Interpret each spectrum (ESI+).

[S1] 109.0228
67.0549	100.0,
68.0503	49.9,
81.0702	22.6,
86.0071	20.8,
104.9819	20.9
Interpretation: Unknown. tR 469 s.

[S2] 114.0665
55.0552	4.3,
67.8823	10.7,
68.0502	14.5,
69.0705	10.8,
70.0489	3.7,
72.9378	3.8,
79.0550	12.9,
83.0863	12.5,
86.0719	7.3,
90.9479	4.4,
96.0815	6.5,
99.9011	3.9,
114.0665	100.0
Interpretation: The ion is C4H8N3O+. tR 468 s.

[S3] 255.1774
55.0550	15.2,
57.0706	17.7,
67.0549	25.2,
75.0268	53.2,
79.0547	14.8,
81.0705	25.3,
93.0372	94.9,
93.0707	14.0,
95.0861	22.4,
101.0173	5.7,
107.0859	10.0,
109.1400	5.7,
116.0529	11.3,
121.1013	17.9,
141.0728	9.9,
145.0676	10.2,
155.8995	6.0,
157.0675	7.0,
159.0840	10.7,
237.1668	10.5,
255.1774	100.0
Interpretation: Formula candidates: C15H27OS+ (72% of fragment height). If C15H27OS+: peaks explained: 159.0840 C8H15OS+, 121.1013 C9H13+, 107.0859 C8H11+, 95.0861 C7H11+, 93.0707 C7H9+, 93.0372 C3H9OS+, 81.0705 C6H9+, 79.0547 C6H7+, 75.0268 C3H7S+, 67.0549 C5H7+, 57.0706 C4H9+, 55.0550 C4H7+. tR 470 s.

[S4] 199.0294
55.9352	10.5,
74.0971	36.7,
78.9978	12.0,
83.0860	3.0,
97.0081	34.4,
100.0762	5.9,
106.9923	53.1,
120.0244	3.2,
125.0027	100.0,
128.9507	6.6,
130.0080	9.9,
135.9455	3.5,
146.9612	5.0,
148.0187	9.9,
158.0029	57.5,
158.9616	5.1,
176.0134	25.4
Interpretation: Unassigned. tR 469 s.

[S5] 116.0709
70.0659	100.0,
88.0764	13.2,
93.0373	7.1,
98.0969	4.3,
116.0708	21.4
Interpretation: Likely Proline, O=C(O)C1CCCN1 (C5H9NO2, [M+H]+). Confidence 0.72. tR 470 s.
Ranked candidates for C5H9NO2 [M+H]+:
- Proline, O=C(O)C1CCCN1 (72%)
- other (28%)
Peak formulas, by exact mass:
- 70.0659 C4H8N+ pyrrolinium (proline/pyrrolidine immonium)
- 88.0764 C4H10NO+ (CO lost)
- 116.0708 C5H10NO2+ precursor

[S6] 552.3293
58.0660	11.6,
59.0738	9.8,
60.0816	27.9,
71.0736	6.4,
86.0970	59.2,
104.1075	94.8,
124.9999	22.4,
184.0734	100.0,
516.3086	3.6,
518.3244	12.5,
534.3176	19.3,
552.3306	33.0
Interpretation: Tentatively the lipid LPC 18:2;O2 (C26H50NO9P, [M+H]+). Confidence 0.89. tR 467 s.
Peak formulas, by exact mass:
- 58.0660 C3H8N+
- 60.0816 C3H10N+
- 86.0970 C5H12N+
- 104.1075 C5H14NO+
- 124.9999 C2H6O4P+
- 184.0734 C5H15NO4P+
- 552.3306 C26H51NO9P+ precursor

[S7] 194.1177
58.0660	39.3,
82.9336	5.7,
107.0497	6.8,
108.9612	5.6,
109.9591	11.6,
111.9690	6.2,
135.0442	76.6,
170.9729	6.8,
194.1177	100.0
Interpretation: Tentatively (4-carboxyphenyl)methyl-trimethylazanium, C[N+](C)(C)Cc1ccc(C(=O)O)cc1 (C11H16NO2, [M]+). Confidence 0.57. tR 470 s.
Ranked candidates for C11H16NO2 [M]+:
- (4-carboxyphenyl)methyl-trimethylazanium, C[N+](C)(C)Cc1ccc(C(=O)O)cc1 (57%)
- (3-carboxyphenyl)methyl-trimethylazanium, C[N+](C)(C)Cc1cccc(C(=O)O)c1 (6%)
- other (37%)
Peak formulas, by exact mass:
- 58.0660 C3H8N+
- 107.0497 C7H7O+ (C4H9NO lost)
- 135.0442 C8H7O2+ (C3H9N lost)
- 194.1177 C11H16NO2+ precursor

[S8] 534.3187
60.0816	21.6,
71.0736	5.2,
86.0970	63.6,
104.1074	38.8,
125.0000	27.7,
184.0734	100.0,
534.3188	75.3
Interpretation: Likely the lipid PC 18:2 (C26H48NO8P, [M+H]+). Confidence 0.72. tR 468 s.
Peak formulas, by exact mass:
- 60.0816 C3H10N+
- 86.0970 C5H12N+
- 104.1074 C5H14NO+
- 125.0000 C2H6O4P+
- 184.0734 C5H15NO4P+
- 534.3188 C26H49NO8P+ precursor

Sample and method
Species: Mus musculus domesticus
Instrument: Q Exactive
Material: serum
Dataset: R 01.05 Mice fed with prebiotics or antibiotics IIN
